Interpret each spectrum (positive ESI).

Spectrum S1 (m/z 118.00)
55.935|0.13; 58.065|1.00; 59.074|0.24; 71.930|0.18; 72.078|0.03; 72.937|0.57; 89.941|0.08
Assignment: Reads as inorganic or metal-containing ion. It comes off at 359 s.

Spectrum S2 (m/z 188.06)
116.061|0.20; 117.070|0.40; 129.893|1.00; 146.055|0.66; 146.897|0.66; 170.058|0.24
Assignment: Reads as inorganic or metal-containing ion. This scan alone may not settle the call. It comes off at 358 s.

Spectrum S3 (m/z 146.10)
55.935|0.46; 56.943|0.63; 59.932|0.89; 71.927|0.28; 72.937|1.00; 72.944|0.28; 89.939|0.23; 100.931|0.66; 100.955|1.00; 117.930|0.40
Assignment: Reads as inorganic or metal-containing ion. It comes off at 359 s.

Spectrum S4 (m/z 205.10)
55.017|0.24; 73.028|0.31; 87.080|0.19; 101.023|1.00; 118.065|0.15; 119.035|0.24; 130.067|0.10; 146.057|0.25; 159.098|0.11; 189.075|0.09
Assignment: Fragments with one fitting formula: 87.080 C5H11O+, 73.028 C3H5O2+. No formula scored well. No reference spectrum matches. It comes off at 359 s.

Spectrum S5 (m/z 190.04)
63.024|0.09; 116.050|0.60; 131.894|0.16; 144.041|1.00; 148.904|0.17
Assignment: Reads as inorganic or metal-containing ion. This scan alone may not settle the call. It comes off at 358 s.

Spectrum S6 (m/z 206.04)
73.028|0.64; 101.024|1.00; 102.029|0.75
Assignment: Reads as siloxane background ion. This scan alone may not settle the call. It comes off at 358 s.

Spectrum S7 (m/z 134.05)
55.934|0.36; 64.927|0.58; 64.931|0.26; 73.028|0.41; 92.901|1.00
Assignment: Reads as inorganic or metal-containing ion. This scan alone may not settle the call. It comes off at 358 s.

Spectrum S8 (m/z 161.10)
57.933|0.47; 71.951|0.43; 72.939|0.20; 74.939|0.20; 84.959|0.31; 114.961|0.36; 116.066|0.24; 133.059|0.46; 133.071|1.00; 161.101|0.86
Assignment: Reads as inorganic or metal-containing ion. This scan alone may not settle the call. It comes off at 359 s.

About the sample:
Sample origin: Mus musculus
Mass spectrometer: ABI Sciex 5600 TripleTOF
This injection: material: serum; genotype: Ahr knockout (Ahr-/-); treatment: none (chow diet); chromatography: Reversed phase; ACQUITY UPLC BEH C18 (100 x 2.1mm,1.7um)
Project: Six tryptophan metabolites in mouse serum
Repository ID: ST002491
